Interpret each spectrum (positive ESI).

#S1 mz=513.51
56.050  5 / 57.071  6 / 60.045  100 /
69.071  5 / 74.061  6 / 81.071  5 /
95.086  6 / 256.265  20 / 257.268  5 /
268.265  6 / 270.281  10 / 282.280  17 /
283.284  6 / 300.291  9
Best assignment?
By mass alone: 95.086 C7H11+, 74.061 C3H8NO+. RT 472 s.

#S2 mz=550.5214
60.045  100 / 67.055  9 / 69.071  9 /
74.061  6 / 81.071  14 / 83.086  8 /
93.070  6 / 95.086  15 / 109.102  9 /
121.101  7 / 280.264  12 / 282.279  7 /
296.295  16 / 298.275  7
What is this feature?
By mass alone: 109.102 C8H13+, 95.086 C7H11+, 93.070 C7H9+, 83.086 C6H11+, 81.071 C6H9+, 74.061 C3H8NO+, 69.071 C5H9+, 67.055 C5H7+, 60.045 C2H6NO+. RT 474 s.

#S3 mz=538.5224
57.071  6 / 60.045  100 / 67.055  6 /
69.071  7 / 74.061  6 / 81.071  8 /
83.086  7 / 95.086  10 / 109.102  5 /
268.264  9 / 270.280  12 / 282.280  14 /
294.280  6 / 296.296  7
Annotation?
By mass alone: 109.102 C8H13+, 95.086 C7H11+, 83.086 C6H11+, 81.071 C6H9+, 74.061 C3H8NO+, 69.071 C5H9+, 67.055 C5H7+, 60.045 C2H6NO+, 57.071 C4H9+. RT 475 s.

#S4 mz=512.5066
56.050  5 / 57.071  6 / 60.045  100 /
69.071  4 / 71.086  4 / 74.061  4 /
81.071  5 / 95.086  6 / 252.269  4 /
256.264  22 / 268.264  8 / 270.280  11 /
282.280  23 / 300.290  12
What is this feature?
By mass alone: 95.086 C7H11+, 60.045 C2H6NO+, 57.071 C4H9+. RT 475 s.

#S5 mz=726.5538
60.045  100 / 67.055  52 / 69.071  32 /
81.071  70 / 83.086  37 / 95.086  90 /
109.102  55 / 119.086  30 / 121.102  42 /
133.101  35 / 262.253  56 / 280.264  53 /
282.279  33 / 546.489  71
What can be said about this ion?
By mass alone: 133.101 C10H13+, 119.086 C9H11+, 109.102 C8H13+, 95.086 C7H11+, 83.086 C6H11+, 81.071 C6H9+, 69.071 C5H9+, 67.055 C5H7+, 60.045 C2H6NO+. RT 475 s.

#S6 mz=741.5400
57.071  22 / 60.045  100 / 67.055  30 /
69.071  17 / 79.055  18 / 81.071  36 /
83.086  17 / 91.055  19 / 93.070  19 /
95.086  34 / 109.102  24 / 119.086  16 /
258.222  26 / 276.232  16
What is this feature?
By mass alone: 119.086 C9H11+, 109.102 C8H13+, 95.086 C7H11+, 93.070 C7H9+, 91.055 C7H7+, 83.086 C6H11+, 81.071 C6H9+, 79.055 C6H7+, 69.071 C5H9+, 67.055 C5H7+, 60.045 C2H6NO+, 57.071 C4H9+. Commonly read as 91.055 (benzyl or tropylium), though other structures fit. RT 477 s.

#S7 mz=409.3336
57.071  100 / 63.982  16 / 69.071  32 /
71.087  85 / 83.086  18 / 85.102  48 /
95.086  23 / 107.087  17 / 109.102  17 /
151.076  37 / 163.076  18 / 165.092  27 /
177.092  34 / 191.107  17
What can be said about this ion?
By mass alone: 151.076 C9H11O2+, 109.102 C8H13+, 95.086 C7H11+, 85.102 C6H13+, 83.086 C6H11+, 71.087 C5H11+. RT 480 s.

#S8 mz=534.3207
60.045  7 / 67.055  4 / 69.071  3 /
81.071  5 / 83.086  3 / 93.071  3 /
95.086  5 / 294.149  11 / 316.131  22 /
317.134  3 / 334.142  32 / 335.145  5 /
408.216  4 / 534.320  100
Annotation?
By mass alone: 95.086 C7H11+, 93.071 C7H9+, 83.086 C6H11+, 81.071 C6H9+, 69.071 C5H9+, 67.055 C5H7+, 60.045 C2H6NO+. RT 482 s.

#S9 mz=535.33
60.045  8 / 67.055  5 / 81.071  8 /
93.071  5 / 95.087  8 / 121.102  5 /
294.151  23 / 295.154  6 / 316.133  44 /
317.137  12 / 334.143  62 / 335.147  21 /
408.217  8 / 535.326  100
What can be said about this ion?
By mass alone: 95.087 C7H11+, 81.071 C6H9+. RT 483 s.

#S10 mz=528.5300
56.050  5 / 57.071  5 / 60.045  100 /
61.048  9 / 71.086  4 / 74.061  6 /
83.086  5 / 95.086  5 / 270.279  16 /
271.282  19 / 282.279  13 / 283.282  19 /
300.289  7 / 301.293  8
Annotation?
By mass alone: 74.061 C3H8NO+, 60.045 C2H6NO+, 57.071 C4H9+, 56.050 C3H6N+. RT 483 s.

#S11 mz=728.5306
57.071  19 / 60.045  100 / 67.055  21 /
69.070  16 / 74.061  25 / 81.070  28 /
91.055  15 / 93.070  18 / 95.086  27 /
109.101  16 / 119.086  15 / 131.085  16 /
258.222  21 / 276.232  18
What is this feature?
By mass alone: 131.085 C10H11+, 119.086 C9H11+, 109.101 C8H13+, 95.086 C7H11+, 93.070 C7H9+, 91.055 C7H7+, 81.070 C6H9+, 74.061 C3H8NO+, 69.070 C5H9+, 67.055 C5H7+, 60.045 C2H6NO+, 57.071 C4H9+. RT 484 s.

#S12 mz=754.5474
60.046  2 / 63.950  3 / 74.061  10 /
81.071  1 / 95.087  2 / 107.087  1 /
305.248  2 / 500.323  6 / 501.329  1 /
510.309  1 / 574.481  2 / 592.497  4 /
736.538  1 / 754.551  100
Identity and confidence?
Unknown. RT 485 s.

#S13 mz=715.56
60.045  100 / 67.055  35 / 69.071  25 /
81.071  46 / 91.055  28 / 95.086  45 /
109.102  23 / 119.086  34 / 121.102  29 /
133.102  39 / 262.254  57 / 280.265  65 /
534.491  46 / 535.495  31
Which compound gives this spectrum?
By mass alone: 133.102 C10H13+, 119.086 C9H11+, 109.102 C8H13+, 95.086 C7H11+, 91.055 C7H7+, 81.071 C6H9+, 69.071 C5H9+. Commonly read as 91.055 (benzyl or tropylium), though other structures fit. RT 486 s.

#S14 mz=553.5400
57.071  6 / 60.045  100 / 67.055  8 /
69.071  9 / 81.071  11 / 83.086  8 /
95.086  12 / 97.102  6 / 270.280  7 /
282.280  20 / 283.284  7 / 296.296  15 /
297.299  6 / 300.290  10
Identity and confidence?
By mass alone: 97.102 C7H13+, 95.086 C7H11+, 83.086 C6H11+, 81.071 C6H9+, 69.071 C5H9+, 67.055 C5H7+, 60.045 C2H6NO+, 57.071 C4H9+. RT 488 s.

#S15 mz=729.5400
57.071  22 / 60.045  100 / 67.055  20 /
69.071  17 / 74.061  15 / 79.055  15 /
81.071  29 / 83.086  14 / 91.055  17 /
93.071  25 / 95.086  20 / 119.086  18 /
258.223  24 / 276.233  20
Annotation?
By mass alone: 119.086 C9H11+, 95.086 C7H11+, 93.071 C7H9+, 91.055 C7H7+, 83.086 C6H11+, 81.071 C6H9+, 79.055 C6H7+, 74.061 C3H8NO+, 69.071 C5H9+, 67.055 C5H7+, 60.045 C2H6NO+, 57.071 C4H9+. Commonly read as 91.055 (benzyl or tropylium), though other structures fit. RT 488 s.

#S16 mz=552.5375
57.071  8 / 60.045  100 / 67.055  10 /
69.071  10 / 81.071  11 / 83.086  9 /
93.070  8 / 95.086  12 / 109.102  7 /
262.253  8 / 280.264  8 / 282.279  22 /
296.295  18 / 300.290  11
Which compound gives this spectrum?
By mass alone: 109.102 C8H13+, 95.086 C7H11+, 93.070 C7H9+, 83.086 C6H11+, 81.071 C6H9+, 69.071 C5H9+, 67.055 C5H7+, 60.045 C2H6NO+, 57.071 C4H9+. RT 489 s.

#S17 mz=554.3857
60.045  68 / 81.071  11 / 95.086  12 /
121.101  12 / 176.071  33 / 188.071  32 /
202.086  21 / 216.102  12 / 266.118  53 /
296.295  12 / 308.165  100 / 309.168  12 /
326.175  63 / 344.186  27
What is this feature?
By mass alone: 95.086 C7H11+, 81.071 C6H9+, 60.045 C2H6NO+. RT 490 s.

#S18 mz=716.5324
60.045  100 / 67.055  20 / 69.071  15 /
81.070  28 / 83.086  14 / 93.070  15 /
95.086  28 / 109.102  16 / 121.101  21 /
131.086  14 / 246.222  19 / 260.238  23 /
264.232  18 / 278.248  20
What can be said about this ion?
By mass alone: 131.086 C10H11+, 109.102 C8H13+, 95.086 C7H11+, 93.070 C7H9+, 83.086 C6H11+, 81.070 C6H9+, 69.071 C5H9+, 67.055 C5H7+, 60.045 C2H6NO+. RT 491 s.

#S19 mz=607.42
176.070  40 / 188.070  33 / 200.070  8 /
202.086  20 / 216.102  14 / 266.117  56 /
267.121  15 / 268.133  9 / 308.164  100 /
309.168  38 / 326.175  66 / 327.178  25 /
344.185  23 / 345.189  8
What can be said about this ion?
The ion is C38H56NO5+. What was isolated is the M+1 isotope of that ion. Confidence 0.90. RT 497 s.

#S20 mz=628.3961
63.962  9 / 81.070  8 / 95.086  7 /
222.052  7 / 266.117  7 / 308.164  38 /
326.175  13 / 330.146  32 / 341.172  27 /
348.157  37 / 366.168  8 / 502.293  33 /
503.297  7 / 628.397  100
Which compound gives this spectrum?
By mass alone: 95.086 C7H11+, 81.070 C6H9+. RT 498 s.

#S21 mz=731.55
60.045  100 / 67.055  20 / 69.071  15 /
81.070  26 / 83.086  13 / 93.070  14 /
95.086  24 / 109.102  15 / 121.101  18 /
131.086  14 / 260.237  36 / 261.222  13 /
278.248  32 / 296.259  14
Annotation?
Likely the lipid HexCer 34:2;O4 (C40H75NO10, [M+H]+). What was isolated is the M+1 isotope of that ion. Confidence 0.79. RT 505 s.

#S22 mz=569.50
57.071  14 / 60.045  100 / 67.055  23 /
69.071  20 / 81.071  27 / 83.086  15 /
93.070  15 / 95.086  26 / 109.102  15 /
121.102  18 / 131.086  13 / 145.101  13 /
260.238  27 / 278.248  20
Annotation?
By mass alone: 145.101 C11H13+, 131.086 C10H11+, 109.102 C8H13+, 95.086 C7H11+, 93.070 C7H9+, 83.086 C6H11+, 81.071 C6H9+, 69.071 C5H9+, 67.055 C5H7+, 60.045 C2H6NO+, 57.071 C4H9+. RT 506 s.

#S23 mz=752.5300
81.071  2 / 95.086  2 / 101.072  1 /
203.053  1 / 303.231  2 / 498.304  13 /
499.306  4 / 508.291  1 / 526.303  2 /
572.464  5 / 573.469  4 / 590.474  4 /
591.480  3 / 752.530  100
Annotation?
By mass alone: 101.072 C4H9N2O+, 95.086 C7H11+, 81.071 C6H9+. RT 506 s.

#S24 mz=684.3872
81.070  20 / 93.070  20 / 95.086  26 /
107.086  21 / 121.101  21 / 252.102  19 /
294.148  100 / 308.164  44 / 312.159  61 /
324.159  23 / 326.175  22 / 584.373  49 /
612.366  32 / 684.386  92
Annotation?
By mass alone: 107.086 C8H11+, 95.086 C7H11+, 93.070 C7H9+, 81.070 C6H9+. RT 508 s.

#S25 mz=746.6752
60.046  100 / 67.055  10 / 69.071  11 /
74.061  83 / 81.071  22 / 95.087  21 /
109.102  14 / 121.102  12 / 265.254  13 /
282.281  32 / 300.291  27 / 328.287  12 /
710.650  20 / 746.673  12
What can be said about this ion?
By mass alone: 109.102 C8H13+, 95.087 C7H11+. RT 509 s.

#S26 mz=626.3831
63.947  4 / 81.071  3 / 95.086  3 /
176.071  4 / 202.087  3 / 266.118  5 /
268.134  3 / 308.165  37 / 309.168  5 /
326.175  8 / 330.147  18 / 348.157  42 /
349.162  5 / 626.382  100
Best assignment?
By mass alone: 95.086 C7H11+, 81.071 C6H9+. RT 511 s.

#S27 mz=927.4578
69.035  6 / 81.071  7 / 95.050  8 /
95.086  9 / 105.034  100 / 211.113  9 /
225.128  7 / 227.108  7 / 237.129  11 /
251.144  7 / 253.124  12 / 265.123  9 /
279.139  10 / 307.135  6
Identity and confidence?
By mass alone: 95.086 C7H11+, 95.050 C6H7O+, 81.071 C6H9+. RT 513 s.

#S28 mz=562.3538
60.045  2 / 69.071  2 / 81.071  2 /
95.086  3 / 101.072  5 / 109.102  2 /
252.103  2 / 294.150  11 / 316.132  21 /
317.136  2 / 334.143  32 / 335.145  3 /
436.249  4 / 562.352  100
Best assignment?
By mass alone: 109.102 C8H13+, 101.072 C4H9N2O+, 95.086 C7H11+, 81.071 C6H9+, 69.071 C5H9+, 60.045 C2H6NO+. RT 513 s.

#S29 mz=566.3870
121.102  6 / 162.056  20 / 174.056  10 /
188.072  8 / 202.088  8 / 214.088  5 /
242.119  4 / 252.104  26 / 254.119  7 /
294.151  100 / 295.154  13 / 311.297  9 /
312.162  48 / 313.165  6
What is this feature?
No confident match or formula. RT 513 s.

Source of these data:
Source: Euphorbiaceae
Instrument: Q-Exactive Plus
Preparation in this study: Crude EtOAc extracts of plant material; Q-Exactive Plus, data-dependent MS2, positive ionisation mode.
Setting: New Caledonia
Method: Q-Exactive Plus, ddMS2, positive mode
Extract: ethyl acetate
Material: plant crude extract
Dataset: New Caledonian Euphorbiaceae part1
Keywords: euphorbiaceae, new-caledonia
Repository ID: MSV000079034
